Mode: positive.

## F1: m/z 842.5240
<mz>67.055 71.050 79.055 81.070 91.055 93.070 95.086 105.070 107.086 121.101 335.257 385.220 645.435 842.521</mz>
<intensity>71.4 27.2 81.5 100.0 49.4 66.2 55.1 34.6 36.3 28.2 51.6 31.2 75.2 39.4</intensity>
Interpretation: Low-mass fragments fit 121.101 C9H13+, 107.086 C8H11+, 105.070 C8H9+, 95.086 C7H11+, 93.070 C7H9+, 91.055 C7H7+, 81.070 C6H9+, 79.055 C6H7+, 71.050 C4H7O+. Often a marker: 91.055 (benzyl or tropylium); isomers are possible. No formula scored well. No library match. Eluted at 755 s.

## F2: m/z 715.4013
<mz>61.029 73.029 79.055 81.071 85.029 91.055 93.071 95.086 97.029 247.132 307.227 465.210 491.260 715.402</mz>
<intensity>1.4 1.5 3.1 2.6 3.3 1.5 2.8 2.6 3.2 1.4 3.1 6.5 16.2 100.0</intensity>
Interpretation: Likely formula C38H60O11 ([M+Na]+, ion C38H60NaO11+). Eluted at 721 s.
Annotated peaks: 61.029 = C2H5O2+; 73.029 = C3H5O2+; 79.055 = C6H7+; 81.071 = C6H9+; 85.029 = C4H5O2+; 91.055 = C7H7+; 93.071 = C7H9+; 95.086 = C7H11+; 97.029 = C5H5O2+; 307.227 = C19H31O3+; 465.210 = C22H34NaO9+; 715.402 = C38H60NaO11+ precursor

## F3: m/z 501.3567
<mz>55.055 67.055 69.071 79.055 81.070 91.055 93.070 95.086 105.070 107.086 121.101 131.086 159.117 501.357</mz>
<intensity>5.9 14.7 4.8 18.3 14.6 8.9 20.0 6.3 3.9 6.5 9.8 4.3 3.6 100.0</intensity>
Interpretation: Best ion formula, uncertain: C31H49O5+. Eluted at 752 s.
Annotated peaks: 55.055 = C4H7+; 67.055 = C5H7+; 69.071 = C5H9+; 79.055 = C6H7+; 81.070 = C6H9+; 91.055 = C7H7+; 93.070 = C7H9+; 95.086 = C7H11+; 105.070 = C8H9+; 107.086 = C8H11+; 121.101 = C9H13+; 131.086 = C10H11+; 159.117 = C12H15+; 501.357 = C31H49O5+ precursor

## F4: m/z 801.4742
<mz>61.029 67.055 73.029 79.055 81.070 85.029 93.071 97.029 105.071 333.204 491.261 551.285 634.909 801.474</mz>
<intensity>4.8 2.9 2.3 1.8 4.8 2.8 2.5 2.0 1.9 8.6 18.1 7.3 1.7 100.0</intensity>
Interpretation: Low-mass fragments fit 97.029 C5H5O2+, 93.071 C7H9+, 85.029 C4H5O2+, 81.070 C6H9+, 79.055 C6H7+, 73.029 C3H5O2+. No formula scored well. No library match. Eluted at 752 s.

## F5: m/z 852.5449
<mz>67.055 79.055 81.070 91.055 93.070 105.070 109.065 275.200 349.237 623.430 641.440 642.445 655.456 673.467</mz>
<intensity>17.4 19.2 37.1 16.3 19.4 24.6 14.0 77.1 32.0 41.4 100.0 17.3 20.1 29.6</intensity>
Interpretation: Low-mass fragments fit 109.065 C7H9O+, 105.070 C8H9+, 93.070 C7H9+, 91.055 C7H7+, 81.070 C6H9+, 79.055 C6H7+. Often a marker: 91.055 (benzyl or tropylium); isomers are possible. No formula scored well. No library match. Eluted at 727 s.

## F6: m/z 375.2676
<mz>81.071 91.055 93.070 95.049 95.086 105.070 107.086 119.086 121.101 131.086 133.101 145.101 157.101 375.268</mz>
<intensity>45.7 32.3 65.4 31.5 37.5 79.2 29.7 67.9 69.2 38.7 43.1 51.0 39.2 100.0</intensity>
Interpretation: Best ion formula, uncertain: C27H35O+. Eluted at 727 s.
Annotated peaks: 81.071 = C6H9+; 91.055 = C7H7+; 93.070 = C7H9+; 95.049 = C6H7O+; 95.086 = C7H11+; 105.070 = C8H9+; 107.086 = C8H11+; 119.086 = C9H11+; 121.101 = C9H13+; 131.086 = C10H11+; 133.101 = C10H13+; 145.101 = C11H13+; 157.101 = C12H13+; 375.268 = C27H35O+ precursor
Structure candidates, most likely first: 0.13 3-hydroxy-10'-apo-alpha-carotenal, CC(C=CC=O)=CC=CC=C(C)C=CC=C(C)C=CC1C(C)=CC(O)CC1(C)C as [M+H-H2O]+; 0.09 CC(C=CC=O)=CC=CC=C(C)C=CC=C(C)C=CC1C(C)=CC=CC1(C)C as [M+H]+ (in silico); 0.78 other

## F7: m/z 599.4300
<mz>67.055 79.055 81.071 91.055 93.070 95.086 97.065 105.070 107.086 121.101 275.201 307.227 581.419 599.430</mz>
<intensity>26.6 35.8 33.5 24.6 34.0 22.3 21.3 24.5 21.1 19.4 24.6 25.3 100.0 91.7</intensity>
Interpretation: Best ion formula, uncertain: C37H59O6+. Eluted at 727 s.
Annotated peaks: 67.055 = C5H7+; 79.055 = C6H7+; 81.071 = C6H9+; 91.055 = C7H7+; 93.070 = C7H9+; 95.086 = C7H11+; 97.065 = C6H9O+; 105.070 = C8H9+; 107.086 = C8H11+; 121.101 = C9H13+; 275.201 = C18H27O2+; 307.227 = C19H31O3+; 599.430 = C37H59O6+ precursor

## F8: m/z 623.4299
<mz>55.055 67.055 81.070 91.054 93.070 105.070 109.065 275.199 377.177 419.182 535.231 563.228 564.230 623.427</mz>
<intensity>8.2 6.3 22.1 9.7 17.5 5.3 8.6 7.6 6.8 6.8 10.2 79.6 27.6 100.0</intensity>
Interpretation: Best ion formula, uncertain: C39H59O6+. Another ion of the same compound would help confirm this. Eluted at 733 s.

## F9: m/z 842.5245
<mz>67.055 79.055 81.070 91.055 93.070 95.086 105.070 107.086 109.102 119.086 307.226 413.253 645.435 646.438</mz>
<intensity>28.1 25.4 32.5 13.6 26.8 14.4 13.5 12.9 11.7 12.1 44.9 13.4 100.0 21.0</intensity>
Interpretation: Low-mass fragments fit 119.086 C9H11+, 109.102 C8H13+, 107.086 C8H11+, 105.070 C8H9+, 95.086 C7H11+, 93.070 C7H9+, 91.055 C7H7+, 81.070 C6H9+, 79.055 C6H7+. No formula scored well. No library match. Eluted at 727 s.

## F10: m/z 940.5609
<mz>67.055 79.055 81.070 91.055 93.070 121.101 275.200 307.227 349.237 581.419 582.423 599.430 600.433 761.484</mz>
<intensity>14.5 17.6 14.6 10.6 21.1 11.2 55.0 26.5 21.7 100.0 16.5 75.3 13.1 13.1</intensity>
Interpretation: Likely formula C49H78O16 ([M+NH4]+, ion C49H82NO16+). Eluted at 723 s.
Annotated peaks: 67.055 = C5H7+; 79.055 = C6H7+; 81.070 = C6H9+; 91.055 = C7H7+; 93.070 = C7H9+; 121.101 = C9H13+; 275.200 = C18H27O2+; 307.227 = C19H31O3+; 349.237 = C21H33O4+; 581.419 = C37H57O5+; 599.430 = C37H59O6+; 761.484 = C43H69O11+

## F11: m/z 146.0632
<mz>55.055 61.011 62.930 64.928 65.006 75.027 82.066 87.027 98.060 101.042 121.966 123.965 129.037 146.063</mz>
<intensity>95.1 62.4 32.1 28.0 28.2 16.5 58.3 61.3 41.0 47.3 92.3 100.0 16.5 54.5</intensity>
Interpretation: Composition C6H12NOS+; not identified further. Eluted at 753 s.
Annotated peaks: 55.055 = C4H7+; 61.011 = C2H5S+; 65.006 = CH5OS+; 75.027 = C3H7S+; 82.066 = C5H8N+; 87.027 = C4H7S+; 98.060 = C5H8NO+; 101.042 = C5H9S+; 129.037 = C6H9OS+; 146.063 = C6H12NOS+ precursor

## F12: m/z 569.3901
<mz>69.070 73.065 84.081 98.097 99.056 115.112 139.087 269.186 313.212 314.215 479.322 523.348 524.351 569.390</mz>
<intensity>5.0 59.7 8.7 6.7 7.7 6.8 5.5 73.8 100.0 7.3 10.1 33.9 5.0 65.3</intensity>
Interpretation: Low-mass fragments fit 139.087 C7H11N2O+, 115.112 C7H15O+, 99.056 C4H7N2O+, 98.097 C6H12N+, 84.081 C5H10N+, 73.065 C4H9O+, 69.070 C5H9+. Ranked ion formulas (unconfirmed): C29H53N4O7+, score 0.21. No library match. Eluted at 752 s.

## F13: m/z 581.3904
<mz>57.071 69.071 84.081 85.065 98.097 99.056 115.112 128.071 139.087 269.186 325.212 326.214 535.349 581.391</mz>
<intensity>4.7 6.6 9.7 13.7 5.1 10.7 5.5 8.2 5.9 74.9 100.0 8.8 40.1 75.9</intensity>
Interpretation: Low-mass fragments fit 139.087 C7H11N2O+, 128.071 C6H10NO2+, 115.112 C7H15O+, 99.056 C4H7N2O+, 98.097 C6H12N+, 85.065 C5H9O+, 84.081 C5H10N+. Ranked ion formulas (unconfirmed): C30H53N4O7+, score 0.27. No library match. Eluted at 737 s.

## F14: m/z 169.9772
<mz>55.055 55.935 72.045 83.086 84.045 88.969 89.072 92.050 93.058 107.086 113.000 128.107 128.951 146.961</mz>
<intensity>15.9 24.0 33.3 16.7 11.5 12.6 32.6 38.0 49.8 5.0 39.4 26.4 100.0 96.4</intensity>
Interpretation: Reads as inorganic or metal-containing ion. Eluted at 743 s.

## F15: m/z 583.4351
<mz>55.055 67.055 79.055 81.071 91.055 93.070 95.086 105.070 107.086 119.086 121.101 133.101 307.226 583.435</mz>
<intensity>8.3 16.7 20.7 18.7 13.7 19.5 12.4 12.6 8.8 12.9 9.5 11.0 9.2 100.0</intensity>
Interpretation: Best ion formula, uncertain: C37H59O5+. Eluted at 742 s.
Annotated peaks: 55.055 = C4H7+; 67.055 = C5H7+; 79.055 = C6H7+; 81.071 = C6H9+; 91.055 = C7H7+; 93.070 = C7H9+; 95.086 = C7H11+; 105.070 = C8H9+; 107.086 = C8H11+; 119.086 = C9H11+; 121.101 = C9H13+; 133.101 = C10H13+; 583.435 = C37H59O5+ precursor

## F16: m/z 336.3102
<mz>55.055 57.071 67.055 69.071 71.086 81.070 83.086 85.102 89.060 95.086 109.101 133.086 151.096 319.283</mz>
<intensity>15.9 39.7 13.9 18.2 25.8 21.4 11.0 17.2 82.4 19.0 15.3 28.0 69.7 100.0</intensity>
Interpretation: Composition C18H42NO4+; not identified further. Likely class: Organooxygen compounds. Eluted at 725 s.
Annotated peaks: 55.055 = C4H7+; 57.071 = C4H9+; 67.055 = C5H7+; 69.071 = C5H9+; 71.086 = C5H11+; 81.070 = C6H9+; 83.086 = C6H11+; 85.102 = C6H13+; 95.086 = C7H11+; 109.101 = C8H13+; 151.096 = C6H15O4+

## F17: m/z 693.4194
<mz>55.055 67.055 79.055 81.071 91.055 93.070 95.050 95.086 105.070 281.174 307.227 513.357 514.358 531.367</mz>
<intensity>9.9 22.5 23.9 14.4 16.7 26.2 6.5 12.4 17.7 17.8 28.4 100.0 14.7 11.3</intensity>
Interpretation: Best ion formula, uncertain: C38H61O11+. Eluted at 723 s.
Annotated peaks: 55.055 = C4H7+; 67.055 = C5H7+; 79.055 = C6H7+; 81.071 = C6H9+; 91.055 = C7H7+; 93.070 = C7H9+; 95.050 = C6H7O+; 95.086 = C7H11+; 105.070 = C8H9+; 307.227 = C19H31O3+; 513.357 = C32H49O5+

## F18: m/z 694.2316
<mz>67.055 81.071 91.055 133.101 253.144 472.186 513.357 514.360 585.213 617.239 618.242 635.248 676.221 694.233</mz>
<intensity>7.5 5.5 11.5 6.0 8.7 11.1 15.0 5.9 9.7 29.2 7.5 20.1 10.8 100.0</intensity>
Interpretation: Best ion formula, uncertain: C34H40ClF3N3O5S+. Eluted at 735 s.
Annotated peaks: 67.055 = C5H7+; 81.071 = C6H9+; 133.101 = C10H13+; 585.213 = C32H33ClF3N2O3+; 617.239 = C33H37ClF3N2O4+; 694.233 = C34H40ClF3N3O5S+ precursor
Structure candidates for C34H39ClF3N3O5S [M+H]+, most likely first: 0.21 COC1C=CCCCS(=O)(NC(=O)CC(F)(F)F)=NC(=O)c2ccc3c(c2)N(CC2CCC21)CC1(CCCc2cc(Cl)ccc21)CO3; 0.04 COC1C=CCC(C)CS(=O)(NC(=O)C(F)(F)F)=NC(=O)c2ccc3c(c2)N(CC2CCC21)CC1(CCCc2cc(Cl)ccc21)CO3; 0.75 other

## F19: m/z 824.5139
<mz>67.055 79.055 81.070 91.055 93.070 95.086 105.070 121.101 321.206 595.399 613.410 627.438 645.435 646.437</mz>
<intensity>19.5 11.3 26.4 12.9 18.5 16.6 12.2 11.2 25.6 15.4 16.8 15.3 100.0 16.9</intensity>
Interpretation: Best ion formula, uncertain: C44H74NO13+. Eluted at 740 s.
Annotated peaks: 67.055 = C5H7+; 79.055 = C6H7+; 81.070 = C6H9+; 91.055 = C7H7+; 93.070 = C7H9+; 95.086 = C7H11+; 105.070 = C8H9+; 121.101 = C9H13+; 321.206 = C19H29O4+; 613.410 = C37H57O7+; 645.435 = C38H61O8+

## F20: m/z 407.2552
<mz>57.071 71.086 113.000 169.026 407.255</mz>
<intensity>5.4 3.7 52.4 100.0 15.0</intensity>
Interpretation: Likely formula C20H39O6P ([M+H]+, ion C20H40O6P+). Eluted at 733 s.
Annotated peaks: 57.071 = C4H9+; 113.000 = CH6O4P+; 169.026 = C4H10O5P+; 407.255 = C20H40O6P+ precursor
Structure candidates, most likely first: 0.16 CCCCCCCCCCCCCCCC(=O)OCC1COP(=O)(OC)O1 as [M+H]+ (in silico); 0.09 CCCCCCCCCCCCCCCC(=O)OCC(O)COP(=O)(O)OC as [M+H-H2O]+; 0.75 other

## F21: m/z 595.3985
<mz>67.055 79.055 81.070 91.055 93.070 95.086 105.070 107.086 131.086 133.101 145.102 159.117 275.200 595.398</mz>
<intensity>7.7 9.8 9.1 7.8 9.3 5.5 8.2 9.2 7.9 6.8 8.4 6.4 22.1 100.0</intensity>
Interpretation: Low-mass fragments fit 159.117 C12H15+, 145.102 C11H13+, 133.101 C10H13+, 131.086 C10H11+, 107.086 C8H11+, 105.070 C8H9+, 95.086 C7H11+, 93.070 C7H9+, 91.055 C7H7+, 81.070 C6H9+, 67.055 C5H7+. Often a marker: 91.055 (benzyl or tropylium); isomers are possible. No formula scored well. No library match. Eluted at 746 s.

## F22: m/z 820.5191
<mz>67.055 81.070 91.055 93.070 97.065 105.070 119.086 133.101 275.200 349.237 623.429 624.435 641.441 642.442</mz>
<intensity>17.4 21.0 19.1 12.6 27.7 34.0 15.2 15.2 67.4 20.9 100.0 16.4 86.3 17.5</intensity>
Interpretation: Composition C45H74NO12+; not identified further. Eluted at 723 s.
Annotated peaks: 67.055 = C5H7+; 81.070 = C6H9+; 91.055 = C7H7+; 93.070 = C7H9+; 97.065 = C6H9O+; 105.070 = C8H9+; 119.086 = C9H11+; 133.101 = C10H13+; 275.200 = C18H27O2+; 641.441 = C39H61O7+

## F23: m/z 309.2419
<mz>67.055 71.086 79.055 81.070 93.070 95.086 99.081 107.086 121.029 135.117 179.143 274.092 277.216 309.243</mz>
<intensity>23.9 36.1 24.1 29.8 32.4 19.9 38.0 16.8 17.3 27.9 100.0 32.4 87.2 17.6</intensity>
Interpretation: Tentatively the lipid FA 18:3;O methyl ester (C19H32O3, [M+H]+). Eluted at 737 s.
Annotated peaks: 67.055 = C5H7+; 71.086 = C5H11+; 79.055 = C6H7+; 81.070 = C6H9+; 93.070 = C7H9+; 95.086 = C7H11+; 99.081 = C6H11O+; 107.086 = C8H11+; 121.029 = C7H5O2+; 135.117 = C10H15+; 179.143 = C12H19O+; 277.216 = C18H29O2+; 309.243 = C19H33O3+ precursor

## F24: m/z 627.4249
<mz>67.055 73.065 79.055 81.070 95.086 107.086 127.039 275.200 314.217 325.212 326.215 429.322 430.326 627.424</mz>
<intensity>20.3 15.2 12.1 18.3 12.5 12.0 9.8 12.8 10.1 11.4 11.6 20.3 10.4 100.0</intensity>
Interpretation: Best ion formula, uncertain: C38H59O7+. Another ion of the same compound would help confirm this. Eluted at 733 s.
Annotated peaks: 67.055 = C5H7+; 73.065 = C4H9O+; 79.055 = C6H7+; 81.070 = C6H9+; 95.086 = C7H11+; 107.086 = C8H11+; 127.039 = C6H7O3+; 429.322 = C24H45O6+; 627.424 = C38H59O7+ precursor

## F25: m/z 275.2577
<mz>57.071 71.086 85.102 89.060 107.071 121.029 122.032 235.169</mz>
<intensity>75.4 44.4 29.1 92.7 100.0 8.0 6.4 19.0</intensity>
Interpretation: [M+H]+ of C16H34O3; probably 2-(2-dodecoxyethoxy)ethanol, CCCCCCCCCCCCOCCOCCO or a near isomer. Likely class: Organooxygen compounds. Eluted at 725 s.
Annotated peaks: 57.071 = C4H9+; 71.086 = C5H11+; 85.102 = C6H13+; 107.071 = C4H11O3+
Structure candidates for C16H34O3 [M+H]+, most likely first: 0.76 2-(2-dodecoxyethoxy)ethanol, CCCCCCCCCCCCOCCOCCO; 0.24 other

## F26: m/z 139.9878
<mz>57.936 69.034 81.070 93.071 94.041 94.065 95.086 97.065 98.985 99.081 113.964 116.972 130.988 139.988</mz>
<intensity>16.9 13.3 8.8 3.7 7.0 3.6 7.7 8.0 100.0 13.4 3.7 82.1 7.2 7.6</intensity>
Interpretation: No formula scored well. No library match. Eluted at 739 s.

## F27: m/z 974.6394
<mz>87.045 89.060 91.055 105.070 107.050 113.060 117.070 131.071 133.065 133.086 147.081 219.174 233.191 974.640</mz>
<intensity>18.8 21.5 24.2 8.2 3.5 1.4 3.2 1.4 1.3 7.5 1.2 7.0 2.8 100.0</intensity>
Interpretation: Low-mass fragments fit 133.086 C6H13O3+, 131.071 C6H11O3+, 117.070 C9H9+, 113.060 C6H9O2+, 107.050 C7H7O+, 105.070 C8H9+, 91.055 C7H7+, 89.060 C4H9O2+, 87.045 C4H7O2+. Often a marker: 133.086 (polyethylene glycol unit), 91.055 (benzyl or tropylium), 89.060 (polyethylene glycol unit); isomers are possible. No formula scored well. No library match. Eluted at 750 s.

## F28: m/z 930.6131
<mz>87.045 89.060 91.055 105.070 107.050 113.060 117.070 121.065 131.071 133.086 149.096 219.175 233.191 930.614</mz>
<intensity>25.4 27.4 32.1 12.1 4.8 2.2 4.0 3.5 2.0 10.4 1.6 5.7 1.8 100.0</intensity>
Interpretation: Likely formula C49H84O15 ([M+NH4]+, ion C49H88NO15+). Eluted at 753 s.
Annotated peaks: 87.045 = C4H7O2+; 89.060 = C4H9O2+; 91.055 = C7H7+; 105.070 = C8H9+; 107.050 = C7H7O+; 113.060 = C6H9O2+; 117.070 = C9H9+; 121.065 = C8H9O+; 131.071 = C6H11O3+; 133.086 = C6H13O3+; 149.096 = C10H13O+; 219.175 = C15H23O+; 233.191 = C16H25O+; 930.614 = C49H88NO15+ precursor

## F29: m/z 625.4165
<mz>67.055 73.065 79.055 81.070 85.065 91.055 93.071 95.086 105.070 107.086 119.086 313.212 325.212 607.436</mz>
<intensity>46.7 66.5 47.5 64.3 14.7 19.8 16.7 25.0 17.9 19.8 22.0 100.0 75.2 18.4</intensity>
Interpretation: Possibly a dimer of the ion at 313.212. Low-mass fragments fit 119.086 C9H11+, 107.086 C8H11+, 105.070 C8H9+, 95.086 C7H11+, 93.071 C7H9+, 91.055 C7H7+, 85.065 C5H9O+, 81.070 C6H9+, 79.055 C6H7+, 73.065 C4H9O+, 67.055 C5H7+. Often a marker: 91.055 (benzyl or tropylium); isomers are possible. Ranked ion formulas (unconfirmed): C32H57N4O8+, score 0.19. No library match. Eluted at 744 s.

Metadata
Sample: run type: pooled QC
Project: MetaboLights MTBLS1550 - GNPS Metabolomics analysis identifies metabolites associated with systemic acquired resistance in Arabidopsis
